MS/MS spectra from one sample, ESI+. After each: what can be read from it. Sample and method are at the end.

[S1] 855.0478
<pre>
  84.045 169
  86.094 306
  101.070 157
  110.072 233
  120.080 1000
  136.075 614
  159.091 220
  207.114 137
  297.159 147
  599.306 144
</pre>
Fragments with one fitting formula: 159.091 C10H11N2+, 120.080 C8H10N+, 101.070 C4H9N2O+. Possible markers: 159.091 (tryptophan immonium), 120.080 (phenylalanine immonium). No formula scored well. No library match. Observed at 5.9 min.

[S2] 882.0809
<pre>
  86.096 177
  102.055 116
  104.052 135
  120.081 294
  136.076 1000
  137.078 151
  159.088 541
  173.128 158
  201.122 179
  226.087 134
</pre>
Fragments with one fitting formula: 173.128 C8H17N2O2+, 136.076 C8H10NO+, 120.081 C8H10N+, 102.055 C4H8NO2+, 86.096 C5H12N+. Possible markers: 136.076 (tyrosine immonium), 120.081 (phenylalanine immonium), 86.096 (leucine or isoleucine immonium). No formula scored well. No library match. Observed at 5.4 min.

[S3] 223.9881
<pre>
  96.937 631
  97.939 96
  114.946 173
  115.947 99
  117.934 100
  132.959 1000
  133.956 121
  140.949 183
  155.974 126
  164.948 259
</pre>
Reads as inorganic or metal-containing ion. Observed at 13.2 min.

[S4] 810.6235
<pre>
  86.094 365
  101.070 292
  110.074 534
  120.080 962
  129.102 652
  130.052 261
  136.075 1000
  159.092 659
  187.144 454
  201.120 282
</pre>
Fragments with one fitting formula: 120.080 C8H10N+. Possible markers: 120.080 (phenylalanine immonium). No formula scored well. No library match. Observed at 5.5 min.

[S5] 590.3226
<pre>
  86.098 110
  93.071 82
  104.106 657 = C5H14NO+
  146.982 403 = C2H5NaO4P+
  367.197 106
  407.256 81
  487.223 122
  531.244 1000
  532.253 279 = C27H42NaO7P+•
  533.244 82
</pre>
Ion formula C30H50NNaO7P+; adduct and structure open. Class: Glycerophospholipids. Observed at 6.4 min.

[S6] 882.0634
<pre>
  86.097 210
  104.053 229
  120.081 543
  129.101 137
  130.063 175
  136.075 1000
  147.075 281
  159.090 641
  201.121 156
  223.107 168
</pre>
Fragments with one fitting formula: 120.081 C8H10N+, 86.097 C5H12N+. Possible markers: 120.081 (phenylalanine immonium), 86.097 (leucine or isoleucine immonium). No formula scored well. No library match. Observed at 5.4 min.

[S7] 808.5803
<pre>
  146.981 559 = C2H5NaO4P+
  184.072 1000
  603.542 194
  625.522 271
  749.351 78
  749.433 79
  749.528 196 = C41H77NNaO7P+•
  751.498 78
  770.678 87
  808.578 278 = precursor
</pre>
Ion formula probably C44H84NNaO8P+. This ion alone may not settle the call. Observed at 10.8 min.

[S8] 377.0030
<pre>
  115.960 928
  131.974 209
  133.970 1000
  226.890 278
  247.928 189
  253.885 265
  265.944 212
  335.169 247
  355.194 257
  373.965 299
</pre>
Reads as inorganic or metal-containing ion. Observed at 13.9 min.

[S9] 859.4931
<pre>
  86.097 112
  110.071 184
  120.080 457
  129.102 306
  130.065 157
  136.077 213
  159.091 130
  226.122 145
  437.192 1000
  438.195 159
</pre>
Fragments with one fitting formula: 159.091 C10H11N2+, 130.065 C9H8N+, 129.102 C6H13N2O+, 120.080 C8H10N+, 86.097 C5H12N+. Possible markers: 130.065 (indole methylene), 120.080 (phenylalanine immonium). No formula scored well. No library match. Observed at 6.0 min.

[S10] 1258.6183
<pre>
  269.230 148
  287.235 227 = C20H31O+
  335.067 133 = C16H16O6P+
  361.272 1000 = C23H37O3+
  362.282 229
  603.296 514
  604.295 186
  621.303 177
  622.302 139
  643.285 354
</pre>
A weak lead: LPI 20:4, C29H49O12P, [2M+NH4]+. This ion alone may not settle the call. Observed at 6.3 min.

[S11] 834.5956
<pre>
  146.980 278
  184.073 1000 = C5H15NO4P+
  207.997 105
  650.595 96
  651.538 96
  652.602 108 = C44H78NO2+
  774.580 62 = C46H81NO6P+ (loss of C2H4O2)
  775.586 52
  776.555 56 = C45H79NO7P+ (loss of C3H6O)
  834.591 85 = precursor
</pre>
Ion formula probably C48H85NO8P+. This scan alone may not settle the call. Observed at 8.8 min.

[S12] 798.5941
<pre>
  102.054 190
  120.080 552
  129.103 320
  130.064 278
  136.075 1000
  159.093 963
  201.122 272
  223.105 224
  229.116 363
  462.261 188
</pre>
Fragments with one fitting formula: 136.075 C8H10NO+, 120.080 C8H10N+, 102.054 C4H8NO2+. Possible markers: 136.075 (tyrosine immonium), 120.080 (phenylalanine immonium). No formula scored well. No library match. Observed at 5.3 min.

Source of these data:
Species: Mus musculus
Instrument: maXis
Material: liver
Treatment: antibiotics and bile acid gavage
Dataset: Antibiotic Mice Liver data
Keywords: Antibiotics, Gavage, Bile acids
